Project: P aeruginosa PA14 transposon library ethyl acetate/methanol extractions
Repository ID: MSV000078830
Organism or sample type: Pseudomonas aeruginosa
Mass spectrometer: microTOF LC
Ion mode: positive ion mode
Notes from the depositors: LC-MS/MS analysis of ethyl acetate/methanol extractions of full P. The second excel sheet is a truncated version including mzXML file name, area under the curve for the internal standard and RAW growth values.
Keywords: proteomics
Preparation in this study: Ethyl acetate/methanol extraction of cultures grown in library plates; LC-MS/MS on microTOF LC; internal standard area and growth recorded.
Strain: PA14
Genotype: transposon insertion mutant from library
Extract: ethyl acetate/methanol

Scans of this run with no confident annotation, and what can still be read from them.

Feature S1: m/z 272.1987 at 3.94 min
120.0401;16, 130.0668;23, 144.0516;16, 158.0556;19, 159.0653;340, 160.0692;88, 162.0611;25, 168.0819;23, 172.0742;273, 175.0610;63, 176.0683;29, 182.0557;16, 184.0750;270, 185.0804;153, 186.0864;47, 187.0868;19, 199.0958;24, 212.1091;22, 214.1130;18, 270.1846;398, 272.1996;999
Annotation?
Probably not a sample metabolite as such: magnesium adduct ion, MgC13H27N3Na+. This scan alone may not settle the call. (p = 0.71)

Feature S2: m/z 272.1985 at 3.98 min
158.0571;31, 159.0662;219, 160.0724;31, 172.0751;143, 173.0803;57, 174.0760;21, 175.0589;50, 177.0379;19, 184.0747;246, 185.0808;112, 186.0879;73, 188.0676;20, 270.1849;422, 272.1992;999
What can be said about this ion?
Probably not a sample metabolite as such: magnesium adduct ion, MgC13H27N3Na+. (p = 0.73)

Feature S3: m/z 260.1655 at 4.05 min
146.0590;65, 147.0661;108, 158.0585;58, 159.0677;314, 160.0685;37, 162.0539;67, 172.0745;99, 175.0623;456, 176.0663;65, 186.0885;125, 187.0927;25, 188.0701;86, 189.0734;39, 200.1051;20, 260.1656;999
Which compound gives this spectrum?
Probably not a sample metabolite as such: calcium adduct ion, CaC15H26N+. (p = 0.70)

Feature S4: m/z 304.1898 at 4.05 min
130.0688;43, 158.0589;90 C10H8NO+, 159.0670;265, 160.0692;75, 162.0535;45 C9H8NO2+, 172.0757;79 C11H10NO+, 175.0654;131, 176.0707;176 C10H10NO2+, 184.0773;53, 185.0771;80, 186.0526;77, 188.0702;64 C11H10NO2+, 198.0910;227, 199.0922;58, 210.0907;40, 286.1796;999 C18H24NO2+ (H2O lost), 287.1819;146, 302.1777;40, 304.1865;117
Best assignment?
Best ion formula, uncertain: C18H26NO3+. (p = 0.61)

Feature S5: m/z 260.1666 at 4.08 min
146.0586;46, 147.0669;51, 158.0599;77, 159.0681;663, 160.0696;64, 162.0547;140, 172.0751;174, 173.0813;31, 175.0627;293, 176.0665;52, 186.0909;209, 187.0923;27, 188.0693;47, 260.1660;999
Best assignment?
Probably not a sample metabolite as such: calcium adduct ion, CaC15H26N+. (p = 0.70)

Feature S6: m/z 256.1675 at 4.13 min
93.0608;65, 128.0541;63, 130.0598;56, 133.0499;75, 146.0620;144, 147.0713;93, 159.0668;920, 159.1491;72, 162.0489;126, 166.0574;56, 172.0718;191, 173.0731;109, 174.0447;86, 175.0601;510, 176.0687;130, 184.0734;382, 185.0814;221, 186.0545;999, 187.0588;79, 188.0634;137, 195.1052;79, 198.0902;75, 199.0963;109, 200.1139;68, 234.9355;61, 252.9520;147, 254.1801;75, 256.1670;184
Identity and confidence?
Probably not a sample metabolite as such: magnesium adduct ion, MgC16H24O+. (p = 0.57)

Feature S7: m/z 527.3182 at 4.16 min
185.0834;74, 211.1323;164, 212.1372;90, 230.1142;82, 246.1350;80, 260.1684;259, 261.1681;69 C13H25O5+, 269.1706;72 C13H26NaO4+, 270.1830;999, 271.1867;146, 272.2056;82, 276.1805;54, 286.1737;72, 289.1901;56, 299.8553;92, 307.3073;87, 325.1124;77, 357.1944;105 C18H29O7+, 358.2187;64, 381.2630;146, 452.2599;74, 525.0570;49, 527.3193;267 C26H48NaO9+ precursor
What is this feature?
Tentatively Rha-C10-C10, CCCCCCCC(CC(=O)O)OC(=O)CC(CCCCCCC)OC1OC(C)C(O)C(O)C1O or a related isomer (C26H48O9, [M+Na]+). (p = 0.56).
Chance of each structure for C26H48O9 [M+Na]+: 56% Rha-C10-C10, CCCCCCCC(CC(=O)O)OC(=O)CC(CCCCCCC)OC1OC(C)C(O)C(O)C1O; 44% none of these

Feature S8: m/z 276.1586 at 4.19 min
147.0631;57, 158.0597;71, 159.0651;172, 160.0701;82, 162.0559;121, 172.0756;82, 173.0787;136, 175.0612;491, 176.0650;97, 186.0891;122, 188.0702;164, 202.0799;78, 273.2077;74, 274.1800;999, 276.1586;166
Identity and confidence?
Ion formula C16H22NO3+; adduct and structure open.

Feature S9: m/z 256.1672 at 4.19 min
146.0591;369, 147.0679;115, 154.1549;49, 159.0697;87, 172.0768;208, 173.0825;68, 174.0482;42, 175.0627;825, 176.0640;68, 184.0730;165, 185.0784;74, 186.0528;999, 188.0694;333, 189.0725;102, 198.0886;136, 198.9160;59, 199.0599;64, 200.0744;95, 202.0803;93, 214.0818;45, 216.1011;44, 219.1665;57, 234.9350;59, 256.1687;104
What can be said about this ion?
Probably not a sample metabolite as such: calcium adduct ion, CaC13H28O2+. (p = 0.89)

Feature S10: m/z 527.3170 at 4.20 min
173.1541;49 C10H21O2+, 183.1497;70, 185.0784;58 C7H14NaO4+, 211.1199;100 C8H19O6+, 228.9938;49 C6H6NaO8+, 256.1652;75, 259.1938;77, 260.1602;207, 261.1764;116, 269.1599;61 C11H25O7+, 270.1832;999, 271.1820;203, 272.1860;79, 294.0555;54, 329.1242;44 C13H22NaO8+, 357.1847;100 C16H30NaO7+, 358.1981;98, 381.2633;205, 527.3116;119
Which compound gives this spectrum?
Tentatively Rha-C10-C10, CCCCCCCC(CC(=O)O)OC(=O)CC(CCCCCCC)OC1OC(C)C(O)C(O)C1O or a related isomer (C26H48O9, [M+Na]+). (p = 0.54).
Chance of each structure for C26H48O9 [M+Na]+: 54% Rha-C10-C10, CCCCCCCC(CC(=O)O)OC(=O)CC(CCCCCCC)OC1OC(C)C(O)C(O)C1O; 46% none of these

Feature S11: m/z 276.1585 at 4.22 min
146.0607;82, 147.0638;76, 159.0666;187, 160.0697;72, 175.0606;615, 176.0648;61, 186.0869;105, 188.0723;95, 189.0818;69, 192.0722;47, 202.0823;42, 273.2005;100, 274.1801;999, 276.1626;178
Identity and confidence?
Ion formula C16H22NO3+; adduct and structure open. Some main peaks are unassigned, so the spectrum may be mixed.

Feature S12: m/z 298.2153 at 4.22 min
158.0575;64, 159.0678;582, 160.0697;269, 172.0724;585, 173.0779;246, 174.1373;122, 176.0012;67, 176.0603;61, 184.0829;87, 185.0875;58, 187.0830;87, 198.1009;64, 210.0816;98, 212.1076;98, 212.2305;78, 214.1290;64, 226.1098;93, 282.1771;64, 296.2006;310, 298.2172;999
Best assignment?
Best ion formula, uncertain: C20H28NO+. This scan alone may not settle the call.

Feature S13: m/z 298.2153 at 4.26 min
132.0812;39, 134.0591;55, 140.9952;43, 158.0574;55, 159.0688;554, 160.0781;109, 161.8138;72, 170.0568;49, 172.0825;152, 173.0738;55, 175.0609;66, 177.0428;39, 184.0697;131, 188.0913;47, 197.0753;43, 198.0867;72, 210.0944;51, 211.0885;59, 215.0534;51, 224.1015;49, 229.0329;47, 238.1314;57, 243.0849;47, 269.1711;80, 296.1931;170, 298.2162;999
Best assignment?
Best ion formula, uncertain: C20H28NO+. This scan alone may not settle the call.

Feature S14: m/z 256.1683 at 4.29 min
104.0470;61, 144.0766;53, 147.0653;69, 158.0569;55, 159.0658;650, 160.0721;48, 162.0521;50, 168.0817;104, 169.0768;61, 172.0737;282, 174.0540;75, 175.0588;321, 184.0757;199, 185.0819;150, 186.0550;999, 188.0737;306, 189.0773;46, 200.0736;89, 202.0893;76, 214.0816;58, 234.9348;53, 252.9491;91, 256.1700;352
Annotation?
Ion formula C17H22NO+; adduct and structure open. Possibly formed in the source. Some main peaks are unassigned, so the spectrum may be mixed.

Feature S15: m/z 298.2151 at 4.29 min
145.0499;62, 146.0573;45, 153.0251;49, 159.0678;507, 160.0666;66, 163.8385;49, 172.0746;864 C11H10NO+, 173.0809;199, 174.0797;53, 176.0728;68, 181.0507;39, 184.0704;45, 185.0782;64, 187.0867;51, 187.1739;49, 197.0736;53, 200.1077;94 C13H14NO+ (C7H14 lost), 201.1064;60, 210.0993;39, 230.1622;53, 235.0813;62, 240.2131;76, 244.1286;45, 275.8835;45, 296.1950;213, 298.2159;999 C20H28NO+ precursor
What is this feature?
Likely formula C20H27NO ([M+H]+, ion C20H28NO+). This scan alone may not settle the call. (p = 0.74).
Chance of each structure for C20H27NO [M+H]+: 17% 2-undec-3-enyl-1H-quinolin-4-one, CCCCCCCC=CCCc1cc(=O)c2ccccc2[nH]1; 5% 2-[(Z)-undec-4-enyl]-1H-quinolin-4-one, CCCCCCC=CCCCc1cc(=O)c2ccccc2[nH]1; 78% none of these

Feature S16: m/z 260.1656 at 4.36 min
146.0582;107 C9H8NO+, 147.0668;96, 175.0613;556, 176.0665;61, 186.0541;168, 187.0565;25, 188.0692;82 C11H10NO2+ (C5H12 lost), 189.0741;47, 258.1487;84, 260.1648;999 C16H22NO2+ precursor
Which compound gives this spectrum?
Likely formula C16H21NO2 ([M+H]+, ion C16H22NO2+). (p = 0.78).
Chance of each structure for C16H21NO2 [M+H]+: 39% 2-heptyl-3-hydroxy-4(1H)-Quinolone, CCCCCCCc1nc2ccccc2c(O)c1O; 61% none of these

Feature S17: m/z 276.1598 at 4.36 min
146.0578;93, 147.0672;108, 159.0682;321, 160.0696;71, 162.0583;48, 172.0741;172 C11H10NO+, 175.0616;838, 176.0667;131, 188.0695;150 C11H10NO2+ (C5H12O lost), 189.0832;53, 202.0838;135 C12H12NO2+ (C4H10O lost), 214.1172;74, 273.2049;159, 274.1822;999, 276.1616;181 C16H22NO3+ precursor
Best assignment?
Likely formula C16H21NO3 ([M+H]+, ion C16H22NO3+). Class: Quinolines and derivatives. This scan alone may not settle the call. (p = 0.84).
Chance of each structure: 13% 2-heptyl-1,3-dihydroxyquinolin-4-one, CCCCCCCc1c(O)c(=O)c2ccccc2n1O as [M+H]+; 10% 1-hydroxy-2-(7-hydroxyheptyl)quinolin-1-ium-4-ol, OCCCCCCCc1cc(O)c2ccccc2[n+]1O as [M+H]+; 9% 3-hydroxy-2-(7-hydroxyheptyl)-1H-quinolin-4-one, OCCCCCCCc1nc2ccccc2c(O)c1O as [M+H]+ (in silico); 68% none of these

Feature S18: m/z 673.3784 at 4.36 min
211.1286;52 C10H20NaO3+, 230.0175;44, 258.1510;120, 259.1567;52, 260.1630;999, 261.1663;101, 262.1705;40, 315.1078;178, 316.1049;52, 339.2853;41, 347.1262;40, 381.2623;294, 437.1891;93, 503.2477;80, 527.3145;110 C26H48NaO9+, 543.2798;41 C25H44NaO11+, 673.3812;399 C32H58NaO13+ precursor
Identity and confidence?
Best ion formula, uncertain: C32H58NaO13+. This scan alone may not settle the call. (p = 0.65).
Chance of each structure for C32H58O13 [M+Na]+: 41% Rha-Rha-C10-C10, CCCCCCCC(CC(=O)O)OC(=O)CC(CCCCCCC)OC1OC(C)C(O)C(O)C1OC1OC(C)C(O)C(O)C1O; 3% CCCCCCCC(CC(=O)O)OC(=O)CC(CCCCCCC)OC1OC(C)C(O)C(OC2OC(C)C(O)C(O)C2O)C1O; 3% CCCCCCCC(CC(=O)O)OC(=O)CC(CCCCCCC)OC1(OC2OC(C)C(O)C(O)C2O)COC(C)C(O)C1O; 3% CCCCCC(C)C(CC(=O)O)OC(=O)CC(OC1OC(C)C(O)C(O)C1OC1OC(C)C(O)C(O)C1O)C(C)CCCCC; 50% none of these

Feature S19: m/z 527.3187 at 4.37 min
127.0318;66, 145.0501;66 C6H9O4+, 169.0522;46, 181.0682;66, 193.1245;58 C12H17O2+, 211.1285;42 C10H20NaO3+, 212.1187;70, 216.1481;48, 239.1353;62, 259.1530;64, 270.1838;999, 271.1874;113, 272.1983;269, 273.2224;66 C19H29O+, 290.1665;46, 344.9444;92, 357.1962;145, 381.2781;169, 382.2602;62, 429.1260;58, 437.1785;42, 527.3248;193 C26H48NaO9+ precursor
Identity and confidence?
Tentatively Rha-C10-C10, CCCCCCCC(CC(=O)O)OC(=O)CC(CCCCCCC)OC1OC(C)C(O)C(O)C1O or a related isomer (C26H48O9, [M+Na]+). This scan alone may not settle the call. (p = 0.67).
Chance of each structure for C26H48O9 [M+Na]+: 33% Rha-C10-C10, CCCCCCCC(CC(=O)O)OC(=O)CC(CCCCCCC)OC1OC(C)C(O)C(O)C1O; 67% none of these
